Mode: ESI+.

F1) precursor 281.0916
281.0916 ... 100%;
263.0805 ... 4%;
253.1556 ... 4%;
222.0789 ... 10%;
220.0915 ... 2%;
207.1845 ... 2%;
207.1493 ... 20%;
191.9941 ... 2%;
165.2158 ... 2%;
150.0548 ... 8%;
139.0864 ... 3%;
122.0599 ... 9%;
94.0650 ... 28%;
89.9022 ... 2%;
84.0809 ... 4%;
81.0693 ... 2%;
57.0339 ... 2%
Precursor loses H2O to 263.0805. Tentative composition C16H13N2O3+. A better scan would help confirm this. Confidence 0.79. Retention time: 168 s.

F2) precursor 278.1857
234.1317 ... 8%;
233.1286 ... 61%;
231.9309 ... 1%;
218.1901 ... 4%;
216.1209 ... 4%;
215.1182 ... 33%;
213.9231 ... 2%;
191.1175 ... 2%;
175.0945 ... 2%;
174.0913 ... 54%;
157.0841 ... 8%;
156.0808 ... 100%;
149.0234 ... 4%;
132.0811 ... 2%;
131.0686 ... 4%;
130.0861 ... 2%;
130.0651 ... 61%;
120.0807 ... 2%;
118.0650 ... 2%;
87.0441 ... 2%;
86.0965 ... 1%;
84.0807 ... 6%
Precursor loses C2H7N to 233.1286. Ion C15H24N3O2+, likely [M+NH4]+ of C15H20N2O2; structure open. Likely class: Indoles and derivatives. Confidence 0.78. Retention time: 166 s.
Structure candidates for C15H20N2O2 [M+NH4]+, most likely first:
N-[(2S)-1-hydroxy-3-(1H-indol-3-yl)propan-2-yl]butanamide, CCCC(=O)NC(CO)Cc1c[nH]c2ccccc12 (0.26)
CC(C)C(=O)NC(CO)Cc1c[nH]c2ccccc12 (in silico) (0.03)
none of these (0.71)

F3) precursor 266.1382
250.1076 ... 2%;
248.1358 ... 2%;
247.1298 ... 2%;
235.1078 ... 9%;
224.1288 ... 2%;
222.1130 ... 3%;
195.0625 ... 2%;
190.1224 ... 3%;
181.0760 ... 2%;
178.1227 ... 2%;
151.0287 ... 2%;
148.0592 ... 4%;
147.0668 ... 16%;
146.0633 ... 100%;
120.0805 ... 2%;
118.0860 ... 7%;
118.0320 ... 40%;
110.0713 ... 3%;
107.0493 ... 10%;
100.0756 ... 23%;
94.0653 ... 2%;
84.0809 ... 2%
The ion is C14H20NO4+. A better scan would help confirm this. Much of the strong signal is not assigned to this ion. Retention time: 173 s.

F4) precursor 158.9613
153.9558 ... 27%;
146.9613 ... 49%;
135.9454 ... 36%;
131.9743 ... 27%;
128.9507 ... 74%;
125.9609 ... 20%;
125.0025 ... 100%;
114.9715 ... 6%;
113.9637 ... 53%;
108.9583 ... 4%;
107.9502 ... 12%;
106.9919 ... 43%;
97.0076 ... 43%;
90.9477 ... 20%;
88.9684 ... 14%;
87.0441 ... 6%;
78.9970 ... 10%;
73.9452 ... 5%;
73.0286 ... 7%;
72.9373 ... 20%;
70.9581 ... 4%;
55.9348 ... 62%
Likely inorganic or metal-containing ion. Confidence 0.80. Retention time: 169 s.

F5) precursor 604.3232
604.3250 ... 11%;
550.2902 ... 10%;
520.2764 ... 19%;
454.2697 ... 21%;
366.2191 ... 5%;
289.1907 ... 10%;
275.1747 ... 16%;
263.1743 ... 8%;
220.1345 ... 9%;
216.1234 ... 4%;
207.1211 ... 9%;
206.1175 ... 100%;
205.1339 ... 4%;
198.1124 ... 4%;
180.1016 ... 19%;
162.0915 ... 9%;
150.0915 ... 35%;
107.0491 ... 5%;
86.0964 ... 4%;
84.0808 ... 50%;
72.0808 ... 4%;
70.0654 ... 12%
Precursor loses 3 H2O to 550.2902. Tentative composition C31H46N3O9+. Confidence 0.59. Retention time: 167 s.
Structure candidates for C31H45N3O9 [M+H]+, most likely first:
O=C(CCc1ccc(O)cc1)NCCCN(CCCCNCC(=O)C(O)C(O)C(O)CO)C(=O)CCc1ccc(O)cc1 (in silico) (0.14)
none of these (0.86)

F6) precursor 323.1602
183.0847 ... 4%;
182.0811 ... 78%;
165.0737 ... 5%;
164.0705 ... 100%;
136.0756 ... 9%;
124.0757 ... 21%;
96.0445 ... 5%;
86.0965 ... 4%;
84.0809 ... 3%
Tentative composition C16H23N2O5+. Confidence 0.51. Retention time: 171 s.

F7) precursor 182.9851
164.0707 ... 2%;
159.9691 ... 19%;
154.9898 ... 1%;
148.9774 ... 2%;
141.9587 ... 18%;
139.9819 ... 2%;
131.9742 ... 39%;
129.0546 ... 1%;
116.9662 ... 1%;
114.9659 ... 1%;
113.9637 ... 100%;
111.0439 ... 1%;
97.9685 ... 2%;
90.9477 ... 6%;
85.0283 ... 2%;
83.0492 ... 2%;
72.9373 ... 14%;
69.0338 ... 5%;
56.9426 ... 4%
Likely inorganic or metal-containing ion. Confidence 0.80. Retention time: 169 s.

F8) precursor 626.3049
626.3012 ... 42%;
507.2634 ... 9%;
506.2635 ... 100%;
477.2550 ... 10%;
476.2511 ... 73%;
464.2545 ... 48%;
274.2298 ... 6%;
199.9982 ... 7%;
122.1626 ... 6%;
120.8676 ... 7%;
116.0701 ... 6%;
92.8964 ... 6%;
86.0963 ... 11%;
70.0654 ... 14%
Precursor loses C6H10O5 to 464.2545. Fragments with one fitting formula: 116.0701 C5H10NO2+, 86.0963 C5H12N+, 70.0654 C4H8N+. Retention time: 167 s.

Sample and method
Organism: Mus musculus
Mass spectrometer: Q Exactive
Preparation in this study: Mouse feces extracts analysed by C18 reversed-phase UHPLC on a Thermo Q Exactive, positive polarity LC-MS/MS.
Material: feces
Genotype: Fpr1 knockout
Medium: normal chow diet
Study: SEED - Fpr1
